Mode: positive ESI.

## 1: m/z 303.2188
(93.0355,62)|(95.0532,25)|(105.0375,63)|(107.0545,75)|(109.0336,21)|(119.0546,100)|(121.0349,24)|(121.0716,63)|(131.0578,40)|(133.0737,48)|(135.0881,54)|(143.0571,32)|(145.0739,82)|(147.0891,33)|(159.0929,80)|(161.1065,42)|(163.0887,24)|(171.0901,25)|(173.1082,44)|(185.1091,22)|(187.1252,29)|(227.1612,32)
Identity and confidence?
No confident match or formula. Retention 533 s.

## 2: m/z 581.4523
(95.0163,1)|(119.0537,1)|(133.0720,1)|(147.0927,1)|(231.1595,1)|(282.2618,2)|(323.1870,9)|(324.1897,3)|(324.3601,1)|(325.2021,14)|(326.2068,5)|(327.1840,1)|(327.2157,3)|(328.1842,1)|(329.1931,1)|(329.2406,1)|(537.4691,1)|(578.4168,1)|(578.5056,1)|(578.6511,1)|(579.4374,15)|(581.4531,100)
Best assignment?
Formula candidates: C33H61N2O6+, score 0.10. Retention 631 s.

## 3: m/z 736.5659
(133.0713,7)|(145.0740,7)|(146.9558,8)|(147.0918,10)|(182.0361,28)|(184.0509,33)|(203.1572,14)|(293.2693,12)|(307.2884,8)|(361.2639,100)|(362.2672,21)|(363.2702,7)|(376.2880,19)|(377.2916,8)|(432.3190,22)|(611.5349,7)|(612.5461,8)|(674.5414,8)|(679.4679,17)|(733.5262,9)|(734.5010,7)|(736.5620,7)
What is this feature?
Low-mass fragments fit 147.0918 C9H11N2+. Retention 578 s.

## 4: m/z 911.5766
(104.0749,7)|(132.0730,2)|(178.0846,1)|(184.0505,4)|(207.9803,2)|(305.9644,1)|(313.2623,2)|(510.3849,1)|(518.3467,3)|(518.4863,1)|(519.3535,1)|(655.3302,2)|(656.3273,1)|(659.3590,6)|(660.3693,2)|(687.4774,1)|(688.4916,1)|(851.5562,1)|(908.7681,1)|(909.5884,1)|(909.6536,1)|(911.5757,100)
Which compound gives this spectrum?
Neutral losses: C2H4O2 to 851.5562. Retention 555 s.

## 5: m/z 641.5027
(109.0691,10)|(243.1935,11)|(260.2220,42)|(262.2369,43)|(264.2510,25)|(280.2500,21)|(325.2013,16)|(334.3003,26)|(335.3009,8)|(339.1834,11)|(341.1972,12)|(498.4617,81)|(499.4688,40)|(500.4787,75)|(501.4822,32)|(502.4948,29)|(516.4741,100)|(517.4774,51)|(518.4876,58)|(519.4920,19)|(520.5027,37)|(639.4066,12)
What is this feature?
No confident match or formula. Retention 510 s.

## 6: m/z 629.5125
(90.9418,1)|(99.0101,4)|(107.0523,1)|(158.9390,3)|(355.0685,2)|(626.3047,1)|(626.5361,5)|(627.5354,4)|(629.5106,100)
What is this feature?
Likely inorganic or metal-containing ion. Confidence 0.80. Retention 708 s.

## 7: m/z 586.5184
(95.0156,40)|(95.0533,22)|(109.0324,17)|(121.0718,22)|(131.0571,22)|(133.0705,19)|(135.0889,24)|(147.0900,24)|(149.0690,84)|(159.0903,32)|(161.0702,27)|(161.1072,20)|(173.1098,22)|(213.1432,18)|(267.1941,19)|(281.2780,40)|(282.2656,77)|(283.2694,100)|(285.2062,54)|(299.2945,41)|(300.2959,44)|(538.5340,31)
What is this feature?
Low-mass fragments fit 161.1072 C10H13N2+. Retention 666 s.

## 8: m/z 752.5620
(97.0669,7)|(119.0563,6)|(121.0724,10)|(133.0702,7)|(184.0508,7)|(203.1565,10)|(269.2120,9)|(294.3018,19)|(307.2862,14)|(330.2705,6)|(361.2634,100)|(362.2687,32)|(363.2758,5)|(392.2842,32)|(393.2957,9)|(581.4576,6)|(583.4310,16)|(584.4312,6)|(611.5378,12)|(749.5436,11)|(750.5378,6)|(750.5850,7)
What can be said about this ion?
Best ion formula, uncertain: C43H79NO7P+. A better scan would help confirm this. Retention 608 s.

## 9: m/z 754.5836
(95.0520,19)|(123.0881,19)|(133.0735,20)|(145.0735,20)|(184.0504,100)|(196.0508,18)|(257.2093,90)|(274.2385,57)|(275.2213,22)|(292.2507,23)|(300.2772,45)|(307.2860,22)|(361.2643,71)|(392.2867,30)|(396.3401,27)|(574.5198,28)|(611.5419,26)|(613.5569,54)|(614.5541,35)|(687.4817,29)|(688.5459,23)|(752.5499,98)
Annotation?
Best ion formula, uncertain: C43H80NO9+. Retention 573 s.

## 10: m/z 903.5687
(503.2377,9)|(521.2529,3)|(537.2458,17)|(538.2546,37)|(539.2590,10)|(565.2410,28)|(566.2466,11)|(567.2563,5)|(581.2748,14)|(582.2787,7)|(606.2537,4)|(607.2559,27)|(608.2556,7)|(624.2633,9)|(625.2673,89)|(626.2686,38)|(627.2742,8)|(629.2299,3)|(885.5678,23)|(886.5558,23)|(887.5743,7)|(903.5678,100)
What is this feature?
[M+H]+ of C55H74N4O7; a weak lead is C=Cc1c(C)c2cc3nc(c4c5nc(cc6[nH]c(cc1[nH]2)c(C)c6CC)C(C)=C5C(=O)OC4(O)C(=O)OC)C(CCC(=O)OCC=C(C)CCCC(C)CCCC(C)CCCC(C)C)C3C or something close to it. A better scan would help confirm this. Confidence 0.56. Retention 636 s.
Candidates for C55H74N4O7 [M+H]+, with the chance of each: C=Cc1c(C)c2cc3nc(c4c5nc(cc6[nH]c(cc1[nH]2)c(C)c6CC)C(C)=C5C(=O)OC4(O)C(=O)OC)C(CCC(=O)OCC=C(C)CCCC(C)CCCC(C)CCCC(C)C)C3C (0.56); not listed (0.44)
Fragment ions: m/z 903.5678 precursor; m/z 625.2673 C35H37N4O7+; m/z 607.2559 C35H35N4O6+; m/z 581.2748 C34H37N4O5+; m/z 538.2546 C29H36N3O7+; m/z 537.2458 C29H35N3O7+•

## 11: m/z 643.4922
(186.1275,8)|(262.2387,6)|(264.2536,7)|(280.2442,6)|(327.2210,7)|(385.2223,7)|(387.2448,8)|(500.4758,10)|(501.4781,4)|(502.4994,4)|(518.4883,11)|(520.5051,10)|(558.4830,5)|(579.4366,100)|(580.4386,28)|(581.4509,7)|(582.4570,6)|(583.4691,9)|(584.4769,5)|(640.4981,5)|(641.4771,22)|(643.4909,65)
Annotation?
Likely formula C38H68O6 ([M+Na]+, ion C38H68NaO6+). A better scan would help confirm this. Confidence 0.76. Retention 613 s.
Fragment ions: m/z 643.4909 precursor; m/z 583.4691 C36H64NaO4+ (loss of C2H4O2)

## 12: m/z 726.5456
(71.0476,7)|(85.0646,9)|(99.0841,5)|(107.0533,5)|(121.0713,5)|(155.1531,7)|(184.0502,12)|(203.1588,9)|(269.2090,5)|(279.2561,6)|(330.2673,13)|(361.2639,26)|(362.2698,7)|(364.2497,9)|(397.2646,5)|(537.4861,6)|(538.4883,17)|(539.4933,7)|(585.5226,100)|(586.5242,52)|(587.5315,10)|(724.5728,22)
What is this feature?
Best ion formula, uncertain: C41H77NO7P+. Likely class: Glycerophospholipids. A better scan would help confirm this. Confidence 0.72. Retention 514 s.
Fragment ions: m/z 585.5226 C39H69O3+; m/z 537.4861 C34H65O4+; m/z 85.0646 C5H9O+

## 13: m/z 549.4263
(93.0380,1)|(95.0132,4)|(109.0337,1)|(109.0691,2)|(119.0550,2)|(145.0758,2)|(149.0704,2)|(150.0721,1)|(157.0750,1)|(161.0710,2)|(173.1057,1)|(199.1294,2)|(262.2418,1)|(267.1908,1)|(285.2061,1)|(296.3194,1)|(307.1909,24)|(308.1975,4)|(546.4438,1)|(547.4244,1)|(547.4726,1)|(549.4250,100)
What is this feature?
Formula candidates: C32H57N2O5+, score 0.20. Low-mass fragments fit 145.0758 C9H9N2+, 95.0132 C5H3O2+. Retention 648 s.

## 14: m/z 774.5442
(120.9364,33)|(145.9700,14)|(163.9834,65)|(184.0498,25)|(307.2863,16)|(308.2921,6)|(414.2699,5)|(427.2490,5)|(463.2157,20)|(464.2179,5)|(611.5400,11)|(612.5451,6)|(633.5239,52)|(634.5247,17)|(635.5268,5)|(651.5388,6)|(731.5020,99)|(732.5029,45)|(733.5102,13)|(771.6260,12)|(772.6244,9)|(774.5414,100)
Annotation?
Best ion formula, uncertain: C43H78NNaO7P+. Another ion of the same compound would help confirm this. Retention 622 s.

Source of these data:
Organism or sample type: Sarcophyton glaucum
Acquired on: maXis
Run details: genotype: clade F; latitude and longitude as deposited: 7.70 N, 134.56 E; extract: dichloromethane-methanol (1:1); material: soft coral tissue, dried; method: C18 reverse phase, ESI positive, maXis
Title: Sarcophyton coral samples from Palau
Keywords: coral
